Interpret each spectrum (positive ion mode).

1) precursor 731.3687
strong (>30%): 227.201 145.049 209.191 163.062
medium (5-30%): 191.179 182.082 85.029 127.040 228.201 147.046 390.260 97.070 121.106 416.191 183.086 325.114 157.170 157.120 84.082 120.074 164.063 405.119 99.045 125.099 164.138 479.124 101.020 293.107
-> Small ions: 164.138 C6H18N3O2+, 157.170 C9H21N2+, 127.040 C6H7O3+, 99.045 C5H7O2+, 85.029 C4H5O2+, 84.082 C5H10N+. RT = 6.2 min

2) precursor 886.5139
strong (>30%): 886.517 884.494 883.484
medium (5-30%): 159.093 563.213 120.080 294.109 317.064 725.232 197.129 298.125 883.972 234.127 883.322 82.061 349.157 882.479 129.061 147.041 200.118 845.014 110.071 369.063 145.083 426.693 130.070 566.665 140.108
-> Best ion formula, uncertain: C45H76NO16+. The call may need more than this one scan. RT = 5.5 min

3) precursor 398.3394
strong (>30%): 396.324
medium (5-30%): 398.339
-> Ion formula C27H44NO+; adduct and structure open. RT = 5.8 min

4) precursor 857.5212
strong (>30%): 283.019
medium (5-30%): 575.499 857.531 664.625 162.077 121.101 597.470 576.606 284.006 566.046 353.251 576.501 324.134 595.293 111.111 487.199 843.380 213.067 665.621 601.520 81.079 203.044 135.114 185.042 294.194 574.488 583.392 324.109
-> A weak lead: PI 34:2, C43H79O13P, [M+Na]+. Another ion of the same compound would help confirm this. Confidence 0.59. RT = 11.7 min.
Peak assignments: 121.101 C9H13+; 185.042 C6H10NaO5+; 203.044 C6H13NaO4P+; 353.251 C17H37O7+

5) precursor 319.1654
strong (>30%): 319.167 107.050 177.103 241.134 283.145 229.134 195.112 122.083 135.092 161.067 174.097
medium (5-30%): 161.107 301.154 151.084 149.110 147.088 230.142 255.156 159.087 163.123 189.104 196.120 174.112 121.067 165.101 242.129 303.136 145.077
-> Best ion formula, uncertain: C17H23N2O4+. Confidence 0.68. RT = 4.9 min.
Peak assignments: 107.050 C7H7O+; 122.083 C7H10N2+•; 135.092 C8H11N2+; 145.077 C9H9N2+; 161.107 C10H13N2+; 163.123 C10H15N2+; 174.112 C8H16NO3+; 177.103 C10H13N2O+; 189.104 C11H13N2O+; 195.112 C10H15N2O2+; 196.120 C10H16N2O2+•; 229.134 C14H17N2O+ (C3H6O3 lost); 230.142 C14H18N2O+•; 241.134 C15H17N2O+ (C2H6O3 lost); 242.129 C16H18O2+•; 283.145 C17H19N2O2+ (2 H2O lost); 301.154 C17H21N2O3+ (H2O lost); 303.136 C16H19N2O4+ (CH4 lost); 319.167 C17H23N2O4+ precursor

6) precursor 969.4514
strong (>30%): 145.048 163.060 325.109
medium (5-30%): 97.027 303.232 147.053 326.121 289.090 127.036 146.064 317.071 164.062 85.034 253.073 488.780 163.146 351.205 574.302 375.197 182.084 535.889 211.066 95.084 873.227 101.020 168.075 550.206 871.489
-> Best ion formula, uncertain: C44H73O23+. RT = 6.6 min

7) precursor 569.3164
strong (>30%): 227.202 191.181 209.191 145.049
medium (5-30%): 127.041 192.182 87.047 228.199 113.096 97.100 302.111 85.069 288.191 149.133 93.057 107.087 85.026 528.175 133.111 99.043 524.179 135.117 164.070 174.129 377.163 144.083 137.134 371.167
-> Best ion formula, uncertain: C26H49O13+. RT = 6.2 min

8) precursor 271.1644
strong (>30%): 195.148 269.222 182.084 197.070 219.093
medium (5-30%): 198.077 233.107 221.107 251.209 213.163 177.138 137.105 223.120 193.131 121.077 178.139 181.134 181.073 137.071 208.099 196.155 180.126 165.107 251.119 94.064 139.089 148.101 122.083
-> No annotation. RT = 4.8 min

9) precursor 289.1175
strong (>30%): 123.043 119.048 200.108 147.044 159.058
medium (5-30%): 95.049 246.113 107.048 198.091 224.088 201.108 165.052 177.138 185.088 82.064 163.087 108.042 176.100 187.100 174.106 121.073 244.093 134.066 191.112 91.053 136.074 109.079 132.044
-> Best ion formula, uncertain: C15H17N2O4+. Confidence 0.57. RT = 5.0 min.
Peak assignments: 91.053 C7H7+; 95.049 C6H7O+; 107.048 C7H7O+; 119.048 C8H7O+; 123.043 C7H7O2+; 132.044 C8H6NO+; 147.044 C9H7O2+; 163.087 C9H11N2O+; 187.100 C12H13NO+•; 198.091 C13H12NO+ (C2H5NO3 lost); 200.108 C13H14NO+ (C2H3NO3 lost); 246.113 C14H16NO3+ (HNCO lost)

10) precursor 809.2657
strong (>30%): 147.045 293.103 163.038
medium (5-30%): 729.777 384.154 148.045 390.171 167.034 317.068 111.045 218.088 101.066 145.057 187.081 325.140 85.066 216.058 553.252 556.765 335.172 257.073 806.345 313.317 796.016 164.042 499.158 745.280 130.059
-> Small ions: 111.045 C6H7O2+, 85.066 C5H9O+. RT = 5.3 min

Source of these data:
Organism or sample type: Solanum tuberosum
Instrument: maXis Impact
Preparation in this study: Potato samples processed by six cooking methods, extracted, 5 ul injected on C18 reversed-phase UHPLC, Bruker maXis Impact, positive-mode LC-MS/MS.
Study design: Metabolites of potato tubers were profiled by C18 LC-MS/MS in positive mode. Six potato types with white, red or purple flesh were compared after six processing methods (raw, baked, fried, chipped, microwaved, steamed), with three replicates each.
Material: potato tuber
Flesh color: Purple
Strain: All Blue
Treatment: Chips
Method: C18 reversed-phase, positive polarity, maXis Impact
Dataset: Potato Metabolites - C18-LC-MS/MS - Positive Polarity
